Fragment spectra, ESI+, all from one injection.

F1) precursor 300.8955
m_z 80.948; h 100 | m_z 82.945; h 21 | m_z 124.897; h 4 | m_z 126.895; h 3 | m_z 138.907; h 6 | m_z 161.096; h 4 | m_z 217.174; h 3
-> Likely inorganic or metal-containing ion. Confidence 0.80. It comes off at 0.6 min.

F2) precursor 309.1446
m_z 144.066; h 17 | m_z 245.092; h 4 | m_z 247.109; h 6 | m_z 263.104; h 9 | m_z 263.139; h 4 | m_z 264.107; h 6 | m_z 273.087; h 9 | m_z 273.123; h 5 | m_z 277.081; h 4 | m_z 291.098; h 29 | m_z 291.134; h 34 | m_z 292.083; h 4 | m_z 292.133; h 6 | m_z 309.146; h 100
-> The ion is C15H21N2O5+. A better scan would help confirm this. Confidence 0.96. It comes off at 1.4 min.
Fragment ions: m/z 309.146 C15H21N2O5+ precursor; m/z 291.134 C15H19N2O4+ loss of H2O; m/z 273.123 C15H17N2O3+ loss of 2 H2O; m/z 263.139 C14H19N2O3+ loss of CH2O2; m/z 263.104 C13H15N2O4+ loss of C2H6O; m/z 245.092 C13H13N2O3+ loss of C2H8O2; m/z 144.066 C6H10NO3+

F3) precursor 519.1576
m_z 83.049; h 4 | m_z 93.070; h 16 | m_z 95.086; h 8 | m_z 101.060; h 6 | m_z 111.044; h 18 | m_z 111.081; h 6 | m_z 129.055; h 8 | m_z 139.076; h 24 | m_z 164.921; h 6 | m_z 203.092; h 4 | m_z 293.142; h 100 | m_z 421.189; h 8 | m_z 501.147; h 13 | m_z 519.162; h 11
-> Losses from the precursor: H2O to 501.147. Fragments with one fitting formula: 139.076 C8H11O2+, 129.055 C6H9O3+, 111.081 C7H11O+, 111.044 C6H7O2+, 101.060 C5H9O2+, 95.086 C7H11+, 93.070 C7H9+. Formula candidates: C28H27N2O6S+ (93% of fragment height). It comes off at 0.7 min.

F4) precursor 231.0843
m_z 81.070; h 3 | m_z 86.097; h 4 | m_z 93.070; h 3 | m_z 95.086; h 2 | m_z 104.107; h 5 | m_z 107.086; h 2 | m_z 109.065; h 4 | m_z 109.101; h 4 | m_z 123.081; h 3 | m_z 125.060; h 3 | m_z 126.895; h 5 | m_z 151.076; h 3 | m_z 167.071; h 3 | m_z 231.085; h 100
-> Fragments with one fitting formula: 109.065 C7H9O+, 107.086 C8H11+, 93.070 C7H9+, 81.070 C6H9+. It comes off at 0.7 min.

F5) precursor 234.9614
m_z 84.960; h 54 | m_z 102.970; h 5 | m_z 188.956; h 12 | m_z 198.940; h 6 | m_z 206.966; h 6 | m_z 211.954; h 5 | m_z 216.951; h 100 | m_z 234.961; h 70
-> Likely inorganic or metal-containing ion. Confidence 0.80. It comes off at 0.6 min.

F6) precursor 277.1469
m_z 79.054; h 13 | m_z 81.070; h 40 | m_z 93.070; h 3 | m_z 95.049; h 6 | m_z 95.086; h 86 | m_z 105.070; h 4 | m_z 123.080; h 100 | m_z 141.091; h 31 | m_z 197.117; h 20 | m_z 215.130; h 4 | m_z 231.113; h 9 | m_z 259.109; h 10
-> Formula candidates: C13H25O4S+ (78% of fragment height). The first would be C13H24O4S as [M+H]+. Under C13H25O4S+: peaks explained: 197.117 C11H17O3+, 141.091 C8H13O2+, 123.080 C8H11O+, 105.070 C8H9+, 95.086 C7H11+, 95.049 C6H7O+, 81.070 C6H9+, 79.054 C6H7+. It comes off at 2.2 min.

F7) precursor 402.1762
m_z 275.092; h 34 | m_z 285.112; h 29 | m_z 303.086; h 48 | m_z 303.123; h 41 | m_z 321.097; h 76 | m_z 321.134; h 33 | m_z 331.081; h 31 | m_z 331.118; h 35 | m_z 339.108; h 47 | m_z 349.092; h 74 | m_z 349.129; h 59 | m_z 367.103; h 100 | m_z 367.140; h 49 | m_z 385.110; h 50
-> The ion is C18H28NO9+. Confidence 0.99. It comes off at 2.7 min.
Fragment ions: m/z 367.140 C18H23O8+ loss of H2O + NH3; m/z 349.129 C18H21O7+ loss of 2 H2O + NH3; m/z 339.108 C16H19O8+ loss of C2H9NO; m/z 331.118 C18H19O6+ loss of H9NO3; m/z 321.134 C17H21O6+ loss of CH7NO3; m/z 321.097 C16H17O7+ loss of C2H11NO2; m/z 303.123 C17H19O5+ loss of CH9NO4; m/z 303.086 C16H15O6+ loss of C2H13NO3; m/z 285.112 C17H17O4+; m/z 275.092 C15H15O5+

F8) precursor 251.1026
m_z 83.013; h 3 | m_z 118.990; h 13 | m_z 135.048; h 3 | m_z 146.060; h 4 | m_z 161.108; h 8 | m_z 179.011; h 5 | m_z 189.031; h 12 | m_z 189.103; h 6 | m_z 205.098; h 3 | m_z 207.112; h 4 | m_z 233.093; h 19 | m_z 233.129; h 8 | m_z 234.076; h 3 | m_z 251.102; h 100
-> Tentative composition C12H15N2O4+. Confidence 0.77. It comes off at 1.6 min.
Fragment ions: m/z 251.102 C12H15N2O4+ precursor; m/z 234.076 C12H12NO4+ loss of NH3; m/z 233.093 C12H13N2O3+ loss of H2O; m/z 207.112 C11H15N2O2+ loss of CO2; m/z 205.098 C11H13N2O2+ loss of CH2O2; m/z 189.103 C11H13N2O+ loss of CH2O3; m/z 161.108 C10H13N2+ loss of C2H2O4; m/z 146.060 C9H8NO+; m/z 83.013 C4H3O2+

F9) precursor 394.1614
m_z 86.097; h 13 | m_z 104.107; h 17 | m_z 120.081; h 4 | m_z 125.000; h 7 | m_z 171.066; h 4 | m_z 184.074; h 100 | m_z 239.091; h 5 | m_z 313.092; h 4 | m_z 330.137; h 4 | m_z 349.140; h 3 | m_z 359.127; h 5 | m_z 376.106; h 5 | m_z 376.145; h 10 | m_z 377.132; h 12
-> Fragments with one fitting formula: 104.107 C5H14NO+, 86.097 C5H12N+. It comes off at 2.6 min.

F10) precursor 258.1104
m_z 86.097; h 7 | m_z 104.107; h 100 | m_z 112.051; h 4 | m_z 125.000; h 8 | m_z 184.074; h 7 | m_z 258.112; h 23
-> Fragments with one fitting formula: 104.107 C5H14NO+, 86.097 C5H12N+. Formula candidates: C8H21NO6P+ (60% of fragment height); C10H21KNO4+ (60% of fragment height). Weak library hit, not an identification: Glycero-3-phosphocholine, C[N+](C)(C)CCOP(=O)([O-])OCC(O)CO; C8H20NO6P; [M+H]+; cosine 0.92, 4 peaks. It comes off at 0.7 min.

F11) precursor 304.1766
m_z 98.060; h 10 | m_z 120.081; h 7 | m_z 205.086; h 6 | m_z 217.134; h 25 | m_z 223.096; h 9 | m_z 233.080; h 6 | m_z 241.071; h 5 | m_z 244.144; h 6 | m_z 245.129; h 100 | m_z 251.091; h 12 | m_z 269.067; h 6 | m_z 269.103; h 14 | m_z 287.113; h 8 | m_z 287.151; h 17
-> Losses from the precursor: NH3 to 287.151. Fragments with one fitting formula: 98.060 C5H8NO+. It comes off at 2.3 min.

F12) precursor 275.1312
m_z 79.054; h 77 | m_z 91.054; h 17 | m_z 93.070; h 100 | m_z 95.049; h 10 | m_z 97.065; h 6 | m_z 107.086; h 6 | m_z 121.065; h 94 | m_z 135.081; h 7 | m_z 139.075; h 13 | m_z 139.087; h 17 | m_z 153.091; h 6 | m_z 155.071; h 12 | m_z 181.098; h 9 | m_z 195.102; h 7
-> Formula candidates: C13H23O4S+ (79% of fragment height). The first would be C13H22O4S as [M+H]+. Under C13H23O4S+: fragment formulas: 195.102 C11H15O3+, 155.071 C8H11O3+, 153.091 C9H13O2+, 139.075 C8H11O2+, 135.081 C9H11O+, 121.065 C8H9O+, 107.086 C8H11+, 97.065 C6H9O+, 95.049 C6H7O+, 93.070 C7H9+, 91.054 C7H7+, 79.054 C6H7+. It comes off at 1.9 min.

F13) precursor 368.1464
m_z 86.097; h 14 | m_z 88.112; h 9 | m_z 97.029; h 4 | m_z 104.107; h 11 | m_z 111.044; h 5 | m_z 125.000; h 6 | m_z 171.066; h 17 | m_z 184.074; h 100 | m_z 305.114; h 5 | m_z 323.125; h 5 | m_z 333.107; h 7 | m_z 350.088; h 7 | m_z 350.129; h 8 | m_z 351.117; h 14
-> Fragments with one fitting formula: 171.066 C8H11O4+, 111.044 C6H7O2+, 104.107 C5H14NO+, 88.112 C5H14N+, 86.097 C5H12N+. Formula candidates: C16H22N3O7+ (69% of fragment height). It comes off at 1.3 min.

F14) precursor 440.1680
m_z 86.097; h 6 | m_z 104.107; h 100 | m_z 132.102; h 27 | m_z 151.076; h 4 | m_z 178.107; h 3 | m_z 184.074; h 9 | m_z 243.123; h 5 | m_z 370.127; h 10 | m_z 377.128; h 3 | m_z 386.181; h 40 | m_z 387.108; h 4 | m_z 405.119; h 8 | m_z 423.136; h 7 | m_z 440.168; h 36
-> Fragments with one fitting formula: 132.102 C6H14NO2+, 104.107 C5H14NO+, 86.097 C5H12N+. It comes off at 2.6 min.

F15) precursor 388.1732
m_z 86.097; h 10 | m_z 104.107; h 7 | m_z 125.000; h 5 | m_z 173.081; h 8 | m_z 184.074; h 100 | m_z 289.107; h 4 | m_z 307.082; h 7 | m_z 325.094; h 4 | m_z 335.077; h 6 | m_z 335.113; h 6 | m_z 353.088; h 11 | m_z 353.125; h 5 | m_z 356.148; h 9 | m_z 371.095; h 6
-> Ion C14H31NO9P+, likely [M+H]+ of C14H30NO9P; structure open. Confidence 0.74. It comes off at 1.6 min.
Fragment ions: m/z 356.148 C13H27NO8P+ loss of CH4O; m/z 184.074 C5H15NO4P+; m/z 173.081 C8H13O4+; m/z 125.000 C2H6O4P+; m/z 104.107 C5H14NO+; m/z 86.097 C5H12N+

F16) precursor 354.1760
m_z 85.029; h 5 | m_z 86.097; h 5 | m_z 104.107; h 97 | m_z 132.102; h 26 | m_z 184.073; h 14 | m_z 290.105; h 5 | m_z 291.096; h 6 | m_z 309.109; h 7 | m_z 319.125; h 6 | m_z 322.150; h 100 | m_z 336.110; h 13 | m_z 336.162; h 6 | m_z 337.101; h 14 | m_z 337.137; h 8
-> Losses from the precursor: CH4O to 322.150. Formula candidates: C14H28NO9+ (65% of fragment height). Under C14H28NO9+: main product ions: 322.150 C13H24NO8+, 132.102 C6H14NO2+, 104.107 C5H14NO+, 86.097 C5H12N+, 85.029 C4H5O2+. It comes off at 0.8 min.

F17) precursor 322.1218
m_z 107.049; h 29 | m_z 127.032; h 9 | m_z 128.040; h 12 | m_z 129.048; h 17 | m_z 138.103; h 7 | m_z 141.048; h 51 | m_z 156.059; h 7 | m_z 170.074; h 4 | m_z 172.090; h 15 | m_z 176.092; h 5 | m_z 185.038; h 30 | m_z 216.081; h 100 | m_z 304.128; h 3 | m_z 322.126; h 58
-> Formula candidates: C15H20N3O3S+ (89% of fragment height). The first would be C15H19N3O3S as [M+H]+. Under C15H20N3O3S+: main product ions: 216.081 C8H14N3O2S+, 185.038 C7H9N2O2S+, 172.090 C7H14N3S+, 156.059 C6H10N3S+, 141.048 C6H9N2S+, 138.103 C7H12N3+, 129.048 C5H9N2S+, 127.032 C5H7N2S+, 107.049 C7H7O+. It comes off at 1.0 min.

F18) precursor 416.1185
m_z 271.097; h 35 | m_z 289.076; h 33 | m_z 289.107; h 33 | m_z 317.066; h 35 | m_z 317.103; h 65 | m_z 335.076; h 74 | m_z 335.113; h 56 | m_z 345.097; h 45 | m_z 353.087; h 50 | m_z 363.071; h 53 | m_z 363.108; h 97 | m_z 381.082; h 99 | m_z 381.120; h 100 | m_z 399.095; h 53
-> Ion C17H22NO11+, likely [M+NH4]+ of C17H18O11; structure open. Confidence 0.93. It comes off at 1.8 min.
Fragment ions: m/z 381.082 C17H17O10+ loss of H2O + NH3; m/z 363.071 C17H15O9+ loss of 2 H2O + NH3; m/z 353.087 C16H17O9+ loss of CH5NO2; m/z 335.076 C16H15O8+ loss of CH7NO3; m/z 317.066 C16H13O7+ loss of CH9NO4; m/z 289.107 C16H17O5+; m/z 289.076 C8H17O11+; m/z 271.097 C16H15O4+

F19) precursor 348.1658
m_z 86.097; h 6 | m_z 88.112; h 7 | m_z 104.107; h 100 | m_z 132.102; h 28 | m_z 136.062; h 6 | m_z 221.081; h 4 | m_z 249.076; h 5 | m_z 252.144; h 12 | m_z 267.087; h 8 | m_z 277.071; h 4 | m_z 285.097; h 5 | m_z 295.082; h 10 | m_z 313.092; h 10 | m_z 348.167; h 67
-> Tentative composition C15H26NO8+. This ion alone may not settle the call. Confidence 0.54. It comes off at 1.1 min.
Fragment ions: m/z 348.167 C15H26NO8+ precursor; m/z 285.097 C13H17O7+ loss of C2H9NO; m/z 267.087 C13H15O6+ loss of C2H11NO2; m/z 252.144 C10H22NO6+ loss of C5H4O2; m/z 249.076 C13H13O5+ loss of C2H13NO3; m/z 132.102 C6H14NO2+; m/z 104.107 C5H14NO+; m/z 88.112 C5H14N+; m/z 86.097 C5H12N+

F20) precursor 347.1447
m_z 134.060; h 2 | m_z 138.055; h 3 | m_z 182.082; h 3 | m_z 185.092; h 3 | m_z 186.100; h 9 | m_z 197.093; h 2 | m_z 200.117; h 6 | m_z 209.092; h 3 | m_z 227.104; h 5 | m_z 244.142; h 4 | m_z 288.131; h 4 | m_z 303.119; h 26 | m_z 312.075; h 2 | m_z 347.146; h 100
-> [M+H]+ of C14H22N2O8, probably Porphyra-334, COC1=C(NC(C(=O)O)C(C)O)CC(O)(CO)CC1=NCC(=O)O. Class: Carboxylic acids and derivatives. Confidence 0.76. It comes off at 0.8 min.
Possible structures for C14H22N2O8 [M+H]+ (probability): Porphyra-334, COC1=C(NC(C(=O)O)C(C)O)CC(O)(CO)CC1=NCC(=O)O: 0.76; none of these: 0.24
Fragment ions: m/z 347.146 C14H23N2O8+ precursor; m/z 303.119 C12H19N2O7+ loss of C2H4O; m/z 288.131 C12H20N2O6+•; m/z 227.104 C10H15N2O4+; m/z 209.092 C10H13N2O3+; m/z 197.093 C9H13N2O3+; m/z 185.092 C8H13N2O3+; m/z 182.082 C9H12NO3+; m/z 138.055 C7H8NO2+; m/z 134.060 C8H8NO+

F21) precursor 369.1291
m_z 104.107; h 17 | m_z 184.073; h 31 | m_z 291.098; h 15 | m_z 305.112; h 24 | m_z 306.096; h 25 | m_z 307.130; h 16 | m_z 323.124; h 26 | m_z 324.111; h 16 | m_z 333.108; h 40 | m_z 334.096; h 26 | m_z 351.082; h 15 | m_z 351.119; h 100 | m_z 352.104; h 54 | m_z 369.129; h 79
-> Losses from the precursor: H2O to 351.119, 2 H2O to 333.108, CH2O2 to 323.124. Fragments with one fitting formula: 104.107 C5H14NO+. It comes off at 1.4 min.

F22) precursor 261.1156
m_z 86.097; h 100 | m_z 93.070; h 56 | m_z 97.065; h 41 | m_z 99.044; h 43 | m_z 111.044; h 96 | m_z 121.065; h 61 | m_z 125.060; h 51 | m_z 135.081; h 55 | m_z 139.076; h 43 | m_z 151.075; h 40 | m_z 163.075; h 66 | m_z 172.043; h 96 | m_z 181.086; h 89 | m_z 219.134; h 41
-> Fragments with one fitting formula: 139.076 C8H11O2+, 125.060 C7H9O2+, 111.044 C6H7O2+, 99.044 C5H7O2+, 97.065 C6H9O+, 93.070 C7H9+. It comes off at 1.1 min.

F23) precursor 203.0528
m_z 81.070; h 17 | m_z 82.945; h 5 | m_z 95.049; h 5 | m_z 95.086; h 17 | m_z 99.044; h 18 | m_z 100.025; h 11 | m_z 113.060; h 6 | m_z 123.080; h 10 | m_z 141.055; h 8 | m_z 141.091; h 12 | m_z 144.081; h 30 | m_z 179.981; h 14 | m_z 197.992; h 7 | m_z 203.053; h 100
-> Tentative composition C6H12NaO6+. The call may need more than this one scan. It comes off at 0.8 min.

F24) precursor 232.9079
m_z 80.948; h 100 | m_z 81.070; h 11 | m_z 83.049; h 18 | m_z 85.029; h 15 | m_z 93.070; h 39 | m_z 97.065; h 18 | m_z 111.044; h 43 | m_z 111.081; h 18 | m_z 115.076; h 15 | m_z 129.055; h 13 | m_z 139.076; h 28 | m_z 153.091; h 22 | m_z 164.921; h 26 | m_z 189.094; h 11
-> Unassigned. It comes off at 0.6 min.

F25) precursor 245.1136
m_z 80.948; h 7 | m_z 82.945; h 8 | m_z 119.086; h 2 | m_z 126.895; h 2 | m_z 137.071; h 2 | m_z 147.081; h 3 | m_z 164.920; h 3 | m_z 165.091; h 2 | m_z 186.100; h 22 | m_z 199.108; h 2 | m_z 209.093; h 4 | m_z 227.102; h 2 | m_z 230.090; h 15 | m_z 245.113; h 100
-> [M+H]+ of C10H16N2O5, probably Palythine, COC1=C(NCC(=O)O)CC(O)(CO)CC1=N. Class: Carboxylic acids and derivatives. Confidence 0.73. It comes off at 0.7 min.
Possible structures for C10H16N2O5 [M+H]+ (probability): Palythine, COC1=C(NCC(=O)O)CC(O)(CO)CC1=N: 0.73; none of these: 0.27
Fragment ions: m/z 245.113 C10H17N2O5+ precursor; m/z 230.090 C9H14N2O5+•; m/z 227.102 C10H15N2O4+ loss of H2O; m/z 209.093 C10H13N2O3+ loss of 2 H2O; m/z 199.108 C9H15N2O3+ loss of CH2O2; m/z 137.071 C7H9N2O+; m/z 119.086 C9H11+

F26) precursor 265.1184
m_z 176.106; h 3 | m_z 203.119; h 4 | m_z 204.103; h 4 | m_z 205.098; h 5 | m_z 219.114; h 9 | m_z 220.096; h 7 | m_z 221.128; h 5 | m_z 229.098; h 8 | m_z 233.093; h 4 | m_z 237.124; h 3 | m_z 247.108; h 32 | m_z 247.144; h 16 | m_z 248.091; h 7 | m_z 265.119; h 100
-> Tentative composition C13H17N2O4+. Confidence 0.75. It comes off at 2.4 min.
Fragment ions: m/z 265.119 C13H17N2O4+ precursor; m/z 247.108 C13H15N2O3+ loss of H2O; m/z 237.124 C12H17N2O3+ loss of CO; m/z 233.093 C12H13N2O3+ loss of CH4O; m/z 229.098 C13H13N2O2+ loss of 2 H2O; m/z 221.128 C12H17N2O2+ loss of CO2; m/z 219.114 C12H15N2O2+ loss of CH2O2; m/z 204.103 C12H14NO2+ loss of CH3NO2

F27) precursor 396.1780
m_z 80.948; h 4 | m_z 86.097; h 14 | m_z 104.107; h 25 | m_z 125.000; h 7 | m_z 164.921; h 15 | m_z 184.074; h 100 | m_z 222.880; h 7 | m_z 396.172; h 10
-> Tentative composition C16H31NO8P+. Class: Glycerophospholipids. Confidence 0.67. It comes off at 0.7 min.
Fragment ions: m/z 184.074 C5H15NO4P+; m/z 125.000 C2H6O4P+; m/z 104.107 C5H14NO+; m/z 86.097 C5H12N+

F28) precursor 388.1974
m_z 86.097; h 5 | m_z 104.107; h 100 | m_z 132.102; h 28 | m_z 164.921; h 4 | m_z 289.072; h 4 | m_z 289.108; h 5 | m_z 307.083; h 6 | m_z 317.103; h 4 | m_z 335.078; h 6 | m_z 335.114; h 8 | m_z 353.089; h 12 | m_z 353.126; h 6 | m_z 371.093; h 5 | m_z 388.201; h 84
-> Fragments with one fitting formula: 132.102 C6H14NO2+, 104.107 C5H14NO+. It comes off at 0.7 min.

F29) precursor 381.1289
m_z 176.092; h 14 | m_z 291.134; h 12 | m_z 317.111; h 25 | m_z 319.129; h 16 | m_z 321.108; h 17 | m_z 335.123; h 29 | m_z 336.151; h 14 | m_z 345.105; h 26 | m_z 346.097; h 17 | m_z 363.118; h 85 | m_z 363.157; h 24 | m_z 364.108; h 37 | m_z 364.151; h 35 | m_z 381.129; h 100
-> The ion is C17H21N2O8+. It comes off at 1.8 min.

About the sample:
Source given for the study: Ocean Environmental Samples
Instrument: Q Exactive
Study design: Environmental ocean samples collected (EcoHAB, MBARI) were profiled by untargeted LC-MS on a Q Exactive. Domoic acid and related toxin standards, blanks and QC runs were included. No experimental comparison is designed.
Method: Q Exactive
Study: 220420 EcoHABMBARI0421 EnvMetabOrbi
MassIVE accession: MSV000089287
